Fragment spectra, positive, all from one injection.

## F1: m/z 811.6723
150.1271:1.00 C10H16N+
184.0737:0.52
811.6673:0.13 precursor
151.1299:0.11
135.1021:0.09 C6H15O3+
441.2964:0.08
185.0754:0.08
617.6031:0.06
796.6650:0.05
264.2686:0.05 C18H34N+
394.3044:0.05 C20H45NO4P+
226.9627:0.05
809.5884:0.04
808.6212:0.04
265.2708:0.04
385.1021:0.04
402.3622:0.04
606.4871:0.04
443.2810:0.04
494.4128:0.04
572.1644:0.04
124.9969:0.04
354.2710:0.04
146.9830:0.04
383.2960:0.04
399.2067:0.04
679.2722:0.04
270.9753:0.04
What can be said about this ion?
Likely formula C47H91N2O6P ([M+H]+, ion C47H92N2O6P+). Class: Sphingolipids. Confidence 0.75. RT = 821 s

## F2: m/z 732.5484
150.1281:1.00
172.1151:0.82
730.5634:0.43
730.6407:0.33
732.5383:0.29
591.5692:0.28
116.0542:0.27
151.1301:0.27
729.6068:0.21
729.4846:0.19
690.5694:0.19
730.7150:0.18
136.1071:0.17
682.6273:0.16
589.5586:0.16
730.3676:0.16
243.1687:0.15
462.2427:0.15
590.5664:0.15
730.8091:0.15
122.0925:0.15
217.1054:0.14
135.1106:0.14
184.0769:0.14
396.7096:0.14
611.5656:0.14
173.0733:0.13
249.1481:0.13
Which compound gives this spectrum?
Small ions: 150.1281 C10H16N+, 135.1106 C5H15N2O2+. RT = 852 s

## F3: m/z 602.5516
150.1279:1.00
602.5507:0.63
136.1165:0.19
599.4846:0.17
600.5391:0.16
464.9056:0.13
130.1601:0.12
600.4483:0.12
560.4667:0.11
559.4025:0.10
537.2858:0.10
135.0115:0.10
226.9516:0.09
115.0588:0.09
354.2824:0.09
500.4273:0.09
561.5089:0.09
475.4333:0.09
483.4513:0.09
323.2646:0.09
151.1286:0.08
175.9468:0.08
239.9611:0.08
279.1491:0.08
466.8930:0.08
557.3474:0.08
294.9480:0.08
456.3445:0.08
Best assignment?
Small ions: 150.1279 C10H16N+, 130.1601 C8H20N+. Formula candidates: C39H72NO3+ 0.22. RT = 814 s

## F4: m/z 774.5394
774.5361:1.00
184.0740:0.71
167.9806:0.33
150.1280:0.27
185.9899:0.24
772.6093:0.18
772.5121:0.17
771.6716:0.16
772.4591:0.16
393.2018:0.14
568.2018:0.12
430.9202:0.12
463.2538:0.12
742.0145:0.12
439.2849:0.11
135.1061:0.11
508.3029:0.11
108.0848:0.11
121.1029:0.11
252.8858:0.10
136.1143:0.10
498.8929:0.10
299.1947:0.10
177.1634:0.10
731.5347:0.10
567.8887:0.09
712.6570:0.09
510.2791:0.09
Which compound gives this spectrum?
Mass differences fit HNCO to 731.5347. Small ions: 150.1280 C10H16N+. RT = 808 s

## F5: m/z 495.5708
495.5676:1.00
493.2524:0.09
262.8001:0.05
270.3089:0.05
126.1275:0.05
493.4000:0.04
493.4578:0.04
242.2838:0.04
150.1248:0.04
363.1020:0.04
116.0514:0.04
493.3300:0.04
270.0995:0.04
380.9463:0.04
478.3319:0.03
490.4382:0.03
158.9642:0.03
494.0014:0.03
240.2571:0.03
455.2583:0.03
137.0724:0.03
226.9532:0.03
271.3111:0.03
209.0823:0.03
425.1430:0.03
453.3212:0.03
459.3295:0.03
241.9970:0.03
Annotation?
Tentative composition C34H72N+. What was isolated is the M+1 isotope of that ion. RT = 786 s

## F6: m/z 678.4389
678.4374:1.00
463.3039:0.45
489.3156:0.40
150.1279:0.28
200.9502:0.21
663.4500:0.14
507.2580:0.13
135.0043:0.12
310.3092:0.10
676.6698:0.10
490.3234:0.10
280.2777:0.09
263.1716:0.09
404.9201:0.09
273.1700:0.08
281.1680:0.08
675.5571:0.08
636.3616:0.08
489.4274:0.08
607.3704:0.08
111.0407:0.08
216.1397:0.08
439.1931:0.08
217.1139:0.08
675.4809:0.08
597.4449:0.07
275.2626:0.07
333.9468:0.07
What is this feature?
Small ions: 150.1279 C10H16N+. RT = 808 s

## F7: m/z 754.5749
754.5790:1.00 precursor
150.1272:0.38 C10H16N+
752.5566:0.35
751.6085:0.32
323.2586:0.27
120.9661:0.27
709.5116:0.25 C39H75NaO7P+ (loss of C2H7N)
184.0747:0.23
570.5179:0.23
135.0072:0.23
265.2514:0.21
712.5129:0.21
751.5369:0.20
694.5212:0.20 C38H74NNaO6P+ (loss of C3H8O)
163.1425:0.19
514.4545:0.19
174.0827:0.18
469.3559:0.18
668.9897:0.18
310.3256:0.17
164.0087:0.17
109.0988:0.17
165.1620:0.17
227.9532:0.16
616.5665:0.16
731.7654:0.16
272.2593:0.16 C16H34NO2+
611.5557:0.16
What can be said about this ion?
Tentative composition C41H82NNaO7P+. This ion alone may not settle the call. Confidence 0.69. RT = 792 s

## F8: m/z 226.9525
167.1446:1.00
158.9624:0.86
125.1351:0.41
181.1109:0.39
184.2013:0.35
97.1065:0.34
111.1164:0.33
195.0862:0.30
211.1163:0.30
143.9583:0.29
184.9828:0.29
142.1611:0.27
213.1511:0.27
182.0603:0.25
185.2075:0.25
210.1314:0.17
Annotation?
Unknown. RT = 864 s

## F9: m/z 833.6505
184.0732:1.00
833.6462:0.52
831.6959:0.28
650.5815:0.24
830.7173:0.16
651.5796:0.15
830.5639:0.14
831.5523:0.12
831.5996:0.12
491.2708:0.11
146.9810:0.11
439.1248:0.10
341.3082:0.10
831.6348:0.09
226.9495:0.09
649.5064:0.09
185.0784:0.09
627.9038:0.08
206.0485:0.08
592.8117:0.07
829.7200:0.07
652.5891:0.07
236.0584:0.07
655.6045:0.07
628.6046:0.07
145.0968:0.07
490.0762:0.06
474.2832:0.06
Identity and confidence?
Tentative composition C47H91N2NaO6P+. Class: Sphingolipids. This ion alone may not settle the call. Confidence 0.81. RT = 766 s

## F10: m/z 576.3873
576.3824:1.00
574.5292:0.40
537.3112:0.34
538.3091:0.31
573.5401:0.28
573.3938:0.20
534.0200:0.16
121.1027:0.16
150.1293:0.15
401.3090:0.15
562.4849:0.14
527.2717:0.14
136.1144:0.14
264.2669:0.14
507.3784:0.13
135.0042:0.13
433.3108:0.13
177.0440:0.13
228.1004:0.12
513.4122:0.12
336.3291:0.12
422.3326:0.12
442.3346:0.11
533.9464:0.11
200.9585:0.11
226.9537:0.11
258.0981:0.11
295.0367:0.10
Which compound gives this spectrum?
Small ions: 150.1293 C10H16N+, 121.1027 C9H13+. RT = 784 s

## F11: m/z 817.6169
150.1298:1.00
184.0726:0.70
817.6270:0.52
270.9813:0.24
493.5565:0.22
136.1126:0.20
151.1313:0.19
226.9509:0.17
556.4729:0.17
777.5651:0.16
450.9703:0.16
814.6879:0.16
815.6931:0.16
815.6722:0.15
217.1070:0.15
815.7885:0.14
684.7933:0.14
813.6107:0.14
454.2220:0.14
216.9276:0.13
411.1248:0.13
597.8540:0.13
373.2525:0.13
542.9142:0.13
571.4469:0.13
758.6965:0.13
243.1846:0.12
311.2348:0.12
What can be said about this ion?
Small ions: 136.1126 C9H14N+. RT = 866 s

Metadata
Sample origin: Streptococcus mutans
Acquired on: maXis
Preparation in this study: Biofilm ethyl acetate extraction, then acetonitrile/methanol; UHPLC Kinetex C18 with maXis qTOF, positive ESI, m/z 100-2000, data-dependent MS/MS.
Sample: material: biofilm extract
Dataset: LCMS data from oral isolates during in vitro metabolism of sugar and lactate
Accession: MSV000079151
